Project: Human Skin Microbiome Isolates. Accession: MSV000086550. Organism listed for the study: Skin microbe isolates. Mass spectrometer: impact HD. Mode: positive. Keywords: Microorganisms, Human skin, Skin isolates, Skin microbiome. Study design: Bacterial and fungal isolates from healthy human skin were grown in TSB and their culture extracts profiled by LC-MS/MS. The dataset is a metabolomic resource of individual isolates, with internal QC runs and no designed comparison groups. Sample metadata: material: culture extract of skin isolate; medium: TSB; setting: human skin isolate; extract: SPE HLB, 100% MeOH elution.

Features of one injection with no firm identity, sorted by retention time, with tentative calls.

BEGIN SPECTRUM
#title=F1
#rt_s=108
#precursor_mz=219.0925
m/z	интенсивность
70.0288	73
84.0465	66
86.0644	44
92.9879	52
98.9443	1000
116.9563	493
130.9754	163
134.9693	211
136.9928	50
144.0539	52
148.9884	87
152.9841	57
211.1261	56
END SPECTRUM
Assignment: Likely inorganic or metal-containing ion.

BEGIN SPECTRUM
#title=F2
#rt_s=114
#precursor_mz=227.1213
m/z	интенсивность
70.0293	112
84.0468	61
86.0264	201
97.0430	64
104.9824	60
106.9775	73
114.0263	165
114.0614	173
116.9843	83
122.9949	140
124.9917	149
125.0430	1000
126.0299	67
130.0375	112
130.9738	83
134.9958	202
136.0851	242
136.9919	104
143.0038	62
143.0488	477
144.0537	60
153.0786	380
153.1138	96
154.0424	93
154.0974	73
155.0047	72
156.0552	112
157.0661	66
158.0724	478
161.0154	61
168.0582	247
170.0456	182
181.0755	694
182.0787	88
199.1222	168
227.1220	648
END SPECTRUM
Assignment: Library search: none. Formula: undetermined. Low-mass fragments fit 153.1138 C7H13N4+, 70.0293 C3H4NO+.

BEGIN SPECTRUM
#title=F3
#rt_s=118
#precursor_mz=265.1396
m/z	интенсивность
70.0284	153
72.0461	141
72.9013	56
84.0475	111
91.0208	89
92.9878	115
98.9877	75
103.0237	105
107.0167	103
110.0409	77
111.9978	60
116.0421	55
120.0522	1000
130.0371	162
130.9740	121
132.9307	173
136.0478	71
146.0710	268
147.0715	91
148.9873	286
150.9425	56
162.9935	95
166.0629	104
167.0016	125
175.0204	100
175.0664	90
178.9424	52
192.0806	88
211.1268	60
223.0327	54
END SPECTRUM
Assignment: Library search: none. Formula: undetermined. Low-mass fragments fit 146.0710 C8H8N3+, 70.0284 C3H4NO+.
